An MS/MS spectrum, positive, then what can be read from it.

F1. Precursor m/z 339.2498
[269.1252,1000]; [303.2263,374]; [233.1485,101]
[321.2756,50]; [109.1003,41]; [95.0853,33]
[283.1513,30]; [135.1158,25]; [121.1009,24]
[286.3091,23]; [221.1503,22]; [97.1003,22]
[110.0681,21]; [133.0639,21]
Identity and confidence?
Ion formula C20H35O4+; adduct and structure open. This ion alone may not settle the call. Retention time: 889 s.

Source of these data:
Species: Homo sapiens
MS platform: LTQ Orbitrap Velos
Preparation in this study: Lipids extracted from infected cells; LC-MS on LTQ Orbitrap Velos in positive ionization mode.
This injection: time: 24 h post-infection; method: lipidomics, positive ionization, LTQ Orbitrap Velos; treatment: icSARS-CoV delta ORF6 mutant infection; strain: 2B4; material: cells; dose: MOI 5
Title: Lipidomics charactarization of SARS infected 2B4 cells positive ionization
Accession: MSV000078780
